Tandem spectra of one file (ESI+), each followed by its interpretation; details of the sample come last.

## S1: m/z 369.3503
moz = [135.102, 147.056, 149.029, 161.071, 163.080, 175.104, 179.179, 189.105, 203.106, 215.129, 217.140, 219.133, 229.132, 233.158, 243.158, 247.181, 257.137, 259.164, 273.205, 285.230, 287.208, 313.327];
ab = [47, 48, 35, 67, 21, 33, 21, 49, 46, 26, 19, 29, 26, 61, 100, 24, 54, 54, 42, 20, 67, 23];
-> Best ion formula, uncertain: C27H45+. A better scan would help confirm this. Some main peaks are unassigned, so the spectrum may be mixed. Elutes at 1752 s.

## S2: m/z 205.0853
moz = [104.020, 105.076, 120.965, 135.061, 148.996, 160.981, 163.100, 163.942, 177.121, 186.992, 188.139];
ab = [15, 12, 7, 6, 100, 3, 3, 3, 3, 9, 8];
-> Best ion formula, uncertain: C12H13O3+. A better scan would help confirm this. Some main peaks are unassigned, so the spectrum may be mixed. Elutes at 1753 s.

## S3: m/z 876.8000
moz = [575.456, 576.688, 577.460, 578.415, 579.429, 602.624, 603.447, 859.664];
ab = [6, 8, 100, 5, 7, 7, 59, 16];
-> Best ion formula, uncertain: C55H106NO6+. A better scan would help confirm this. Some main peaks are unassigned, so the spectrum may be mixed. Elutes at 1756 s.

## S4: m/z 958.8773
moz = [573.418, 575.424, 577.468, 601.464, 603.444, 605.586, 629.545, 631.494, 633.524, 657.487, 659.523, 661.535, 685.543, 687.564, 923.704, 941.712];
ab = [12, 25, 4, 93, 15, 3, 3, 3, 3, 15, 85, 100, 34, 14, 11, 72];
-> Best ion formula, uncertain: C61H116NO6+. Some main peaks are unassigned, so the spectrum may be mixed. Elutes at 1758 s.

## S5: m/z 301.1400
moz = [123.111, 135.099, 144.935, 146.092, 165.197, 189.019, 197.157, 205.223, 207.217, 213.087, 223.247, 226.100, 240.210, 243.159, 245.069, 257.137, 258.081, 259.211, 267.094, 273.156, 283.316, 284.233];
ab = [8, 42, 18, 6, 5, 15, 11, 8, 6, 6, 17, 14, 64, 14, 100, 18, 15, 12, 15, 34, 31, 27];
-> Best ion formula, uncertain: C16H22NaO4+. A better scan would help confirm this. Elutes at 1759 s.

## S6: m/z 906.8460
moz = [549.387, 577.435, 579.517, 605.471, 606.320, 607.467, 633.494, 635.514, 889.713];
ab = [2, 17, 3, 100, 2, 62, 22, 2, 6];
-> Best ion formula, uncertain: C57H112NO6+. Some main peaks are unassigned, so the spectrum may be mixed. Elutes at 1760 s.

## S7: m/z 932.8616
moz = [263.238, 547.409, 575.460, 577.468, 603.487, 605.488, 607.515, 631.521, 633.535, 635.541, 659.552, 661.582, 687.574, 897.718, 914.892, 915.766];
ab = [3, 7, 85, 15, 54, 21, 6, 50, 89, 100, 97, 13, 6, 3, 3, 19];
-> The ion is C59H114NO6+. A better scan would help confirm this. Some main peaks are unassigned, so the spectrum may be mixed. Elutes at 1760 s.

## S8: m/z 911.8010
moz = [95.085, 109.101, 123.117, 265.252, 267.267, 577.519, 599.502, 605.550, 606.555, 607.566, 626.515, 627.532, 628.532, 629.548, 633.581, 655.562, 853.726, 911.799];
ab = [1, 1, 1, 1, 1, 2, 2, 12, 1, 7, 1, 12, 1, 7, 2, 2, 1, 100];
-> C57H108NaO6+; most likely C57H108O6 as [M+Na]+. No structure assigned. Likely class: Glycerolipids. (p = 0.86). Elutes at 1760 s.
Annotated peaks: 95.085 C7H11+; 109.101 C8H13+; 123.117 C9H15+; 265.252 C18H33O+; 267.267 C18H35O+; 599.502 C37H68NaO4+; 605.550 C39H73O4+; 627.532 C39H72NaO4+; 655.562 C41H76NaO4+; 853.726 C53H98NaO6+ (C4H10 lost); 911.799 precursor

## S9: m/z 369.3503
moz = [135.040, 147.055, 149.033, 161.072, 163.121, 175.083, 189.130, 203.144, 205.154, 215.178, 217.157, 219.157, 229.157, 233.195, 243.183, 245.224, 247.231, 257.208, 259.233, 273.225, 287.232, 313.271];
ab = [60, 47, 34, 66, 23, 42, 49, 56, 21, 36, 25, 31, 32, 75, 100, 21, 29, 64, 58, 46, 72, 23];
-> The ion is C27H45+. A better scan would help confirm this. Some main peaks are unassigned, so the spectrum may be mixed. Elutes at 1763 s.

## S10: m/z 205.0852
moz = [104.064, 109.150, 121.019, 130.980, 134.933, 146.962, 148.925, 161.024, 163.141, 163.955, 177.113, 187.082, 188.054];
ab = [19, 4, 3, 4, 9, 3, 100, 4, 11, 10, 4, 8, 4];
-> Best ion formula, uncertain: C12H13O3+. A better scan would help confirm this. Some main peaks are unassigned, so the spectrum may be mixed. Elutes at 1763 s.

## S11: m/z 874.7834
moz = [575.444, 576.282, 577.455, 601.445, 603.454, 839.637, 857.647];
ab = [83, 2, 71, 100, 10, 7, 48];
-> The ion is C55H104NO6+. A better scan would help confirm this. Some main peaks are unassigned, so the spectrum may be mixed. Elutes at 1764 s.

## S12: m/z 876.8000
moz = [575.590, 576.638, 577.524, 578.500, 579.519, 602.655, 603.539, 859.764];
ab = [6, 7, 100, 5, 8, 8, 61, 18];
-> The ion is C55H106NO6+. A better scan would help confirm this. Elutes at 1767 s.

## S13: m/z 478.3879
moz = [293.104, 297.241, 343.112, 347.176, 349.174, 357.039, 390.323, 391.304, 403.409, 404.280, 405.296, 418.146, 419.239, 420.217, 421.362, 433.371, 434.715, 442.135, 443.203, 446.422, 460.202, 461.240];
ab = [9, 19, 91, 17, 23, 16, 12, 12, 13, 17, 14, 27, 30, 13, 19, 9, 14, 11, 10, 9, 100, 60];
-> Best ion formula, uncertain: C29H52NO4+. A better scan would help confirm this. Some main peaks are unassigned, so the spectrum may be mixed. Elutes at 1772 s.

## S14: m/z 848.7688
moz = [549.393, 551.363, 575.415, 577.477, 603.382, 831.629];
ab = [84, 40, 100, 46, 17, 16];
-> Best ion formula, uncertain: C53H102NO6+. Some main peaks are unassigned, so the spectrum may be mixed. Elutes at 1773 s.

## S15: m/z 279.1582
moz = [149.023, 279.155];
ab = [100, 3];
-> C16H23O4+; most likely C16H22O4 as [M+H]+. No structure assigned. (p = 0.88). Elutes at 1774 s.
Candidates for C16H22O4 [M+H]+, with the chance of each: 29% Dibutyl phthalate, CCCCOC(=O)c1ccccc1C(=O)OCCCC; 7% Octyl hydrogen phthalate, CCCCCCCCOC(=O)c1ccccc1C(=O)O; 7% Diisobutyl phthalate, CC(C)COC(=O)c1ccccc1C(=O)OCC(C)C; 57% none of these
Annotated peaks: 149.023 C8H5O3+

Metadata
Sample origin: Homo sapiens
Instrument: LTQ Velos ETD
Study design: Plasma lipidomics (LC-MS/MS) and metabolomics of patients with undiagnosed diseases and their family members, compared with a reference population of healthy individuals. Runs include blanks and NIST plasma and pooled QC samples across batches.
Method: LC-MS/MS lipidomics, positive mode
Clinical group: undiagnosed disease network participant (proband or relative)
Material: blood plasma
Data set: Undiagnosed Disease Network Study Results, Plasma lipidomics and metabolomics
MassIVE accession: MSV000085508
